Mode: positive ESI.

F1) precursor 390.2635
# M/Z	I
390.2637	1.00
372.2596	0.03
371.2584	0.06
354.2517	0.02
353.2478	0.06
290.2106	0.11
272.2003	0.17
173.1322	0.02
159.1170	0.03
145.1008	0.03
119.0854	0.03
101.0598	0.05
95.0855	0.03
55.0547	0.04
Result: Ion formula probably C23H36NO4+. Estimated probability 0.88. Eluted at 253 s.
Fragment ions: m/z 55.0547 C4H7+; m/z 95.0855 C7H11+; m/z 101.0598 C5H9O2+; m/z 119.0854 C9H11+; m/z 145.1008 C11H13+; m/z 159.1170 C12H15+; m/z 173.1322 C13H17+; m/z 272.2003 C18H26NO+; m/z 290.2106 C18H28NO2+; m/z 390.2637 precursor

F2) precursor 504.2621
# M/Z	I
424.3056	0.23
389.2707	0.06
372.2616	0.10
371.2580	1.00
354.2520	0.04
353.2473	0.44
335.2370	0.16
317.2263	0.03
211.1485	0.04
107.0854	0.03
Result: Ion formula probably C24H42NO8S+. Eluted at 251 s.

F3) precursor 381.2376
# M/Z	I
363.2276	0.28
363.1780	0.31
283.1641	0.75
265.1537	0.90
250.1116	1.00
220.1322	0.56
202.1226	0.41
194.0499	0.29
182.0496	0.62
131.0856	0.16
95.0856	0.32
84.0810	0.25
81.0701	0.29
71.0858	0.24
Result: Mass differences fit H2O to 363.2276. Low-mass fragments fit 131.0856 C10H11+, 95.0856 C7H11+, 84.0810 C5H10N+, 81.0701 C6H9+, 71.0858 C5H11+. Formula: undetermined. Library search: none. Eluted at 254 s.

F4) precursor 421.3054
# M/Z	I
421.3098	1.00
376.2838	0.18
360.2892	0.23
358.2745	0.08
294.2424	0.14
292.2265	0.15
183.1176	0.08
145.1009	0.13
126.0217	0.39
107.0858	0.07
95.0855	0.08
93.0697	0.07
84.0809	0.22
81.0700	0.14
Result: Mass differences fit CH3NO to 376.2838. Low-mass fragments fit 145.1009 C11H13+, 107.0858 C8H11+, 95.0855 C7H11+, 93.0697 C7H9+, 84.0809 C5H10N+, 81.0700 C6H9+. Formula: undetermined. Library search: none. Eluted at 254 s.

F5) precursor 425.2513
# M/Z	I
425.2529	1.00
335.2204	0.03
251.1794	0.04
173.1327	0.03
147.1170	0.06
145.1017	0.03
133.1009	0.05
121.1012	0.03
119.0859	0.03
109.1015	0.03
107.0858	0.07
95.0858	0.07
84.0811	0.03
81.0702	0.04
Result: Low-mass fragments fit 173.1327 C13H17+, 147.1170 C11H15+, 145.1017 C11H13+, 133.1009 C10H13+, 121.1012 C9H13+, 119.0859 C9H11+, 109.1015 C8H13+, 107.0858 C8H11+, 95.0858 C7H11+, 84.0811 C5H10N+, 81.0702 C6H9+. Formula: undetermined. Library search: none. Eluted at 246 s.

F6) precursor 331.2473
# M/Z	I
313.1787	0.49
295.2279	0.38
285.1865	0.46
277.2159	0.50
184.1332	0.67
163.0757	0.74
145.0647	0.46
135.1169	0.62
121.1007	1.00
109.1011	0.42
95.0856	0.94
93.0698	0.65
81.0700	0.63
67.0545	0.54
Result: Ion formula probably C18H35O5+. Estimated probability 0.84. Eluted at 251 s.
Fragment ions: m/z 67.0545 C5H7+; m/z 81.0700 C6H9+; m/z 93.0698 C7H9+; m/z 95.0856 C7H11+; m/z 109.1011 C8H13+; m/z 121.1007 C9H13+; m/z 135.1169 C10H15+; m/z 145.0647 C10H9O+; m/z 163.0757 C10H11O2+; m/z 277.2159 C18H29O2+ loss of 3 H2O; m/z 295.2279 C18H31O3+ loss of 2 H2O

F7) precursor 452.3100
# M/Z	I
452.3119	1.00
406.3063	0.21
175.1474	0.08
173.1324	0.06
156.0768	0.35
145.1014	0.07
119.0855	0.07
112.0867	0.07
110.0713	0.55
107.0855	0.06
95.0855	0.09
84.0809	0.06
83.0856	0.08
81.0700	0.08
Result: Likely formula C24H41N3O5 ([M+H]+, ion C24H42N3O5+). A better scan would help confirm this. Estimated probability 0.81. Eluted at 255 s.
Possible structures for C24H41N3O5 [M+H]+ (probability): O=C(O)CCCCCCCCCCCCCCCCC(=O)NC(Cc1cnc[nH]1)C(=O)O (in silico), p=0.15; something else, p=0.85
Fragment ions: m/z 81.0700 C6H9+; m/z 83.0856 C6H11+; m/z 84.0809 C5H10N+; m/z 95.0855 C7H11+; m/z 107.0855 C8H11+; m/z 110.0713 C5H8N3+; m/z 112.0867 C5H10N3+; m/z 119.0855 C9H11+; m/z 145.1014 C11H13+; m/z 156.0768 C6H10N3O2+; m/z 173.1324 C13H17+; m/z 175.1474 C13H19+; m/z 406.3063 C23H40N3O3+ loss of CH2O2; m/z 452.3119 precursor

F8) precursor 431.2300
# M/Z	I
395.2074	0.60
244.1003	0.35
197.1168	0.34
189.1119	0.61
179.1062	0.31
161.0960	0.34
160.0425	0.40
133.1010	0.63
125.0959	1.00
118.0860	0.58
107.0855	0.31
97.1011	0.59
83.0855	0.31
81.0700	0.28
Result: Low-mass fragments fit 133.1010 C10H13+, 125.0959 C8H13O+, 118.0860 C5H12NO2+, 107.0855 C8H11+, 97.1011 C7H13+, 83.0855 C6H11+, 81.0700 C6H9+. Formula: undetermined. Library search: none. Eluted at 245 s.

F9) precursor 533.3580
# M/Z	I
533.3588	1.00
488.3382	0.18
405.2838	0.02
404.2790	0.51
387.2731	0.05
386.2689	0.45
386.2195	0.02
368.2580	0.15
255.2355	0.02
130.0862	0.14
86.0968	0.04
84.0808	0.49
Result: Ion formula probably C30H49N2O6+. Estimated probability 0.72. Eluted at 242 s.
Fragment ions: m/z 84.0808 C5H10N+; m/z 86.0968 C5H12N+; m/z 130.0862 C6H12NO2+; m/z 368.2580 C24H34NO2+; m/z 386.2689 C24H36NO3+; m/z 404.2790 C24H38NO4+; m/z 488.3382 C29H46NO5+ loss of CH3NO; m/z 533.3588 precursor

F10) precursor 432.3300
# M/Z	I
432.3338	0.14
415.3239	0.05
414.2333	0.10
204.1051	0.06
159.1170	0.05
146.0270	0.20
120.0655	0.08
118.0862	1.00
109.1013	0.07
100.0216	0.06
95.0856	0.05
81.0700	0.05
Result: Low-mass fragments fit 120.0655 C4H10NO3+, 118.0862 C5H12NO2+, 109.1013 C8H13+. Formula: undetermined. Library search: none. Eluted at 242 s.

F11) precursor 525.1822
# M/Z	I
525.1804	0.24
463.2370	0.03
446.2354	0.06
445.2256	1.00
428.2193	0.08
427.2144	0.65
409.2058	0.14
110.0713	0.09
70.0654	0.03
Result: Mass differences fit SO3 to 445.2256. Low-mass fragments fit 110.0713 C5H8N3+. Formula: undetermined. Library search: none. Eluted at 252 s.

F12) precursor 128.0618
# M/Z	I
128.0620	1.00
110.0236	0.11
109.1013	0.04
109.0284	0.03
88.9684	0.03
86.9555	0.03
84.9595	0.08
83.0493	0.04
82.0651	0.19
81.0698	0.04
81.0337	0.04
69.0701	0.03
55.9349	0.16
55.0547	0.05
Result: Likely inorganic or metal-containing ion. A better scan would help confirm this. Estimated probability 0.78. Eluted at 244 s.

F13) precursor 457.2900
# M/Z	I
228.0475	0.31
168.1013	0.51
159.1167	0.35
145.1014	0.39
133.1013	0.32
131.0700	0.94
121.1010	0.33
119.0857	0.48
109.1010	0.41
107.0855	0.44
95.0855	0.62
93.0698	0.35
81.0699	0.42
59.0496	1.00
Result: Ranked ion formulas (unconfirmed): C23H41N2O7+, score 0.56. If right, neutral C23H40N2O7, [M+H]+. Under C23H41N2O7+: assigned ions: 168.1013 C9H14NO2+, 159.1167 C12H15+, 145.1014 C11H13+, 133.1013 C10H13+, 131.0700 C6H11O3+, 121.1010 C9H13+, 119.0857 C9H11+, 109.1010 C8H13+, 107.0855 C8H11+, 95.0855 C7H11+, 93.0698 C7H9+, 81.0699 C6H9+, 59.0496 C3H7O+. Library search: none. Eluted at 254 s.

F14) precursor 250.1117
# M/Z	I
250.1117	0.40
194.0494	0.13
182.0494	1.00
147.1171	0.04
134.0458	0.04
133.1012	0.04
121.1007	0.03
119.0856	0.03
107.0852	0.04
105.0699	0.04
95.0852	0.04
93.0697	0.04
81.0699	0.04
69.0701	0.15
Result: [M+H]+ of C11H15N5S; best candidate, uncertain: N-(3-methylbut-2-enyl)-2-methylsulfanyl-7H-purin-6-amine, CSc1nc(NCC=C(C)C)c2[nH]cnc2n1. Estimated probability 0.60. Eluted at 253 s.
Possible structures for C11H15N5S [M+H]+ (probability): N-(3-methylbut-2-enyl)-2-methylsulfanyl-7H-purin-6-amine, CSc1nc(NCC=C(C)C)c2[nH]cnc2n1, p=0.60; something else, p=0.40
Fragment ions: m/z 69.0701 C5H9+; m/z 182.0494 C6H8N5S+ loss of C5H8; m/z 194.0494 C7H8N5S+ loss of C4H8; m/z 250.1117 precursor

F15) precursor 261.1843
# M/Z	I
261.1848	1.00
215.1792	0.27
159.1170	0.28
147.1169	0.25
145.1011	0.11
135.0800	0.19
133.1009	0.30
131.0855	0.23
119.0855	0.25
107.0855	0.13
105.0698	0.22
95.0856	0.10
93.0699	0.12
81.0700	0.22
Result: Mass differences fit CH2O2 to 215.1792. Low-mass fragments fit 159.1170 C12H15+, 147.1169 C11H15+, 145.1011 C11H13+, 133.1009 C10H13+, 131.0855 C10H11+, 119.0855 C9H11+, 107.0855 C8H11+, 105.0698 C8H9+, 95.0856 C7H11+, 93.0699 C7H9+, 81.0700 C6H9+. Formula: undetermined. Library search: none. Eluted at 247 s.

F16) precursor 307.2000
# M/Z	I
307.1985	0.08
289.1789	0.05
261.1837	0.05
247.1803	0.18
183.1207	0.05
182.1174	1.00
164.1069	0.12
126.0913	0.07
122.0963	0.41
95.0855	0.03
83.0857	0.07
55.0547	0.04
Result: Mass differences fit C2H4O2 to 247.1803. Low-mass fragments fit 164.1069 C10H14NO+, 126.0913 C7H12NO+, 122.0963 C8H12N+, 83.0857 C6H11+. Ranked ion formulas (unconfirmed): C17H27N2O3+, score 0.16. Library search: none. Eluted at 246 s.

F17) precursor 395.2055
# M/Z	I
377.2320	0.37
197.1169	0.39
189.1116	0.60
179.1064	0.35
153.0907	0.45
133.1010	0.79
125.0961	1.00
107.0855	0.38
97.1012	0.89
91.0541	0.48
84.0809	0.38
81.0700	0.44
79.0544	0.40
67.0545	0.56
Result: Low-mass fragments fit 133.1010 C10H13+, 125.0961 C8H13O+, 107.0855 C8H11+, 97.1012 C7H13+, 91.0541 C7H7+, 84.0809 C5H10N+, 81.0700 C6H9+, 79.0544 C6H7+, 67.0545 C5H7+. Formula: undetermined. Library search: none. Eluted at 244 s.

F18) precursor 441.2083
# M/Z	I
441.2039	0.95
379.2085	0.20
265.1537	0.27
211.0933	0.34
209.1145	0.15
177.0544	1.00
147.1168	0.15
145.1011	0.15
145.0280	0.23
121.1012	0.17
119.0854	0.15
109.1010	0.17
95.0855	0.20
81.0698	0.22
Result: Low-mass fragments fit 147.1168 C11H15+, 145.1011 C11H13+, 121.1012 C9H13+, 119.0854 C9H11+, 109.1010 C8H13+, 95.0855 C7H11+, 81.0698 C6H9+. Formula: undetermined. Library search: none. Eluted at 255 s.

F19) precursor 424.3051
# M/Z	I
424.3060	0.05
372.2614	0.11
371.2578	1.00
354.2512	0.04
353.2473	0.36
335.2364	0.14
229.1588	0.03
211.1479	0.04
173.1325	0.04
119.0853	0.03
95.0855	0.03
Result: [M+NH4]+ of C24H38O5; probably 3-Dehydrocholic acid, CC(CCC(=O)O)C1CCC2C3C(O)CC4CC(=O)CCC4(C)C3CC(O)C12C or a near isomer. Class: Steroids and steroid derivatives. Estimated probability 0.88. Eluted at 252 s.
Possible structures for C24H38O5 [M+NH4]+ (probability): 3-Dehydrocholic acid, CC(CCC(=O)O)C1CCC2C3C(O)CC4CC(=O)CCC4(C)C3CC(O)C12C, p=0.39; something else, p=0.61
Fragment ions: m/z 335.2364 C24H31O+ loss of H11NO4; m/z 353.2473 C24H33O2+ loss of H9NO3; m/z 371.2578 C24H35O3+ loss of 2 H2O + NH3; m/z 424.3060 precursor

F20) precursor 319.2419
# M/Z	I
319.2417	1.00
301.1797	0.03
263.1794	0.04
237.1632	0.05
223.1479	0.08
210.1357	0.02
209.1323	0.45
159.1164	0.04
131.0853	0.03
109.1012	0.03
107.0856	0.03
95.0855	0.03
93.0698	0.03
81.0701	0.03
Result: Ion formula probably C24H31+. A better scan would help confirm this. Estimated probability 0.60. Eluted at 256 s.
Fragment ions: m/z 81.0701 C6H9+; m/z 93.0698 C7H9+; m/z 95.0855 C7H11+; m/z 107.0856 C8H11+; m/z 109.1012 C8H13+; m/z 131.0853 C10H11+; m/z 159.1164 C12H15+; m/z 209.1323 C16H17+; m/z 223.1479 C17H19+ loss of C7H12; m/z 237.1632 C18H21+ loss of C6H10; m/z 263.1794 C20H23+ loss of C4H8; m/z 319.2417 precursor

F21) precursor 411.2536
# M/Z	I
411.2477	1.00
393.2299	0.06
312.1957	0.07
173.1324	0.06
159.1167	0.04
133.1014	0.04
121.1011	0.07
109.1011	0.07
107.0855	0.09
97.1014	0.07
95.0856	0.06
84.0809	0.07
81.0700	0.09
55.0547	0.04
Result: Low-mass fragments fit 173.1324 C13H17+, 159.1167 C12H15+, 133.1014 C10H13+, 121.1011 C9H13+, 109.1011 C8H13+, 107.0855 C8H11+, 97.1014 C7H13+, 95.0856 C7H11+, 84.0809 C5H10N+, 81.0700 C6H9+, 55.0547 C4H7+. Ranked ion formulas (unconfirmed): C27H31N4+, score 0.19. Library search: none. Eluted at 253 s.

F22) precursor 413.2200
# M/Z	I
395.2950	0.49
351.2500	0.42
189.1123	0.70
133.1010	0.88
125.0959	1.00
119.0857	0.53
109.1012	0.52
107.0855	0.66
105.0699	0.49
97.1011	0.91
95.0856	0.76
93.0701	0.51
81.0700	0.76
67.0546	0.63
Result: Low-mass fragments fit 133.1010 C10H13+, 125.0959 C8H13O+, 119.0857 C9H11+, 109.1012 C8H13+, 107.0855 C8H11+, 105.0699 C8H9+, 97.1011 C7H13+, 95.0856 C7H11+, 93.0701 C7H9+, 81.0700 C6H9+, 67.0546 C5H7+. Formula: undetermined. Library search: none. Eluted at 245 s.

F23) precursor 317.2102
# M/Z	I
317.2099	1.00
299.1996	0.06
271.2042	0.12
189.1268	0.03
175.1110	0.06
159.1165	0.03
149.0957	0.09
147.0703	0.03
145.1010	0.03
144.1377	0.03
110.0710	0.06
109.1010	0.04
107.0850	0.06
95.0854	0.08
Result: Mass differences fit H2O to 299.1996, CH2O2 to 271.2042. Low-mass fragments fit 159.1165 C12H15+, 145.1010 C11H13+, 110.0710 C5H8N3+, 109.1010 C8H13+, 107.0850 C8H11+, 95.0854 C7H11+. Formula: undetermined. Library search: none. Eluted at 244 s.

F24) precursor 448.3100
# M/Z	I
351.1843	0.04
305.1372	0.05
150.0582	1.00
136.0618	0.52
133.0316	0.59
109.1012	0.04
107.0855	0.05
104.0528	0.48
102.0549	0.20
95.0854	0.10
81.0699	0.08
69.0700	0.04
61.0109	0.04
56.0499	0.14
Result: Low-mass fragments fit 136.0618 C5H6N5+, 102.0549 C4H8NO2+, 95.0854 C7H11+, 81.0699 C6H9+, 56.0499 C3H6N+. Formula: undetermined. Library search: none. Eluted at 247 s.

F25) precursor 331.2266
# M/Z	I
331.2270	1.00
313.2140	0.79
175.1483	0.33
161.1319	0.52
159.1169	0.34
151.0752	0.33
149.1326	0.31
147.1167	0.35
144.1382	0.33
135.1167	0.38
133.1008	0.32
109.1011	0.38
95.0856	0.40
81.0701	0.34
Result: Low-mass fragments fit 161.1319 C12H17+, 159.1169 C12H15+, 149.1326 C11H17+, 147.1167 C11H15+, 144.1382 C8H18NO+, 135.1167 C10H15+, 133.1008 C10H13+, 109.1011 C8H13+, 95.0856 C7H11+, 81.0701 C6H9+. Formula: undetermined. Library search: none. Eluted at 249 s.

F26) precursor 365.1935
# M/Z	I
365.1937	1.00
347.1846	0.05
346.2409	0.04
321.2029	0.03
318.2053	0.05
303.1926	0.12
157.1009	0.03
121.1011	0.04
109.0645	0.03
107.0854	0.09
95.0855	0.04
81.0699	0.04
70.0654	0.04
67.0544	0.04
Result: Mass differences fit CO2 to 321.2029. Low-mass fragments fit 157.1009 C12H13+, 121.1011 C9H13+, 107.0854 C8H11+, 95.0855 C7H11+, 81.0699 C6H9+, 70.0654 C4H8N+, 67.0544 C5H7+. Formula: undetermined. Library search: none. Eluted at 251 s.

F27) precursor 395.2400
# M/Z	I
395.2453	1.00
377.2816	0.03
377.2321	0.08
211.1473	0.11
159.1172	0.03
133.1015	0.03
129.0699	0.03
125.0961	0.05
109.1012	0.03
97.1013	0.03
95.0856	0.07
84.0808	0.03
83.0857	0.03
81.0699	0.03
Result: Low-mass fragments fit 159.1172 C12H15+, 133.1015 C10H13+, 129.0699 C10H9+, 125.0961 C8H13O+, 109.1012 C8H13+, 97.1013 C7H13+, 95.0856 C7H11+, 84.0808 C5H10N+, 83.0857 C6H11+, 81.0699 C6H9+. Formula: undetermined. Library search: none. Eluted at 250 s.

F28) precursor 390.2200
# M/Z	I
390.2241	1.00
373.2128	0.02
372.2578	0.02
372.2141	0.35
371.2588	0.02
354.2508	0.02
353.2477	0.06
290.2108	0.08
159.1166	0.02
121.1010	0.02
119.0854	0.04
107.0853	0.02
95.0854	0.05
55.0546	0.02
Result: Low-mass fragments fit 159.1166 C12H15+, 121.1010 C9H13+, 119.0854 C9H11+, 107.0853 C8H11+, 95.0854 C7H11+, 55.0546 C4H7+. Formula: undetermined. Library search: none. Eluted at 249 s.

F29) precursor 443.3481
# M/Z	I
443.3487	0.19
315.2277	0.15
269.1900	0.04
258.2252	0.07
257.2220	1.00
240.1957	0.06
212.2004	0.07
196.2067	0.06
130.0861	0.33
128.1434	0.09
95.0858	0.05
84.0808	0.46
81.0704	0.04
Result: Ion formula probably C24H47N2O5+. A better scan would help confirm this. Estimated probability 0.76. Eluted at 245 s.
Fragment ions: m/z 84.0808 C5H10N+; m/z 95.0858 C7H11+; m/z 128.1434 C8H18N+; m/z 130.0861 C6H12NO2+; m/z 196.2067 C13H26N+; m/z 212.2004 C13H26NO+; m/z 240.1957 C14H26NO2+; m/z 257.2220 C14H29N2O2+; m/z 315.2277 C16H31N2O4+; m/z 443.3487 precursor

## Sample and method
Source: Mus musculus
Instrument: Q Exactive
Study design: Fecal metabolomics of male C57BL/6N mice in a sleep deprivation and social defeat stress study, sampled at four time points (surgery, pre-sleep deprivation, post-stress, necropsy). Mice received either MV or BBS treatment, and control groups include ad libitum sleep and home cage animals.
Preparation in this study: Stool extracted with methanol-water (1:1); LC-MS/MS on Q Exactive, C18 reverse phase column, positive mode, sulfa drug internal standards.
Material: stool
Treatment: BBS (control)
Method: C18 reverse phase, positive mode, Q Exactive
Time: pre sleep deprivation
Sleep: ad libitum
Extract: methanol-water (1:1)
Strain: C57BL/6N
Latitude and longitude as deposited: 42.06 N, 87.67 W
Dataset: ONR Primary - Stool
MassIVE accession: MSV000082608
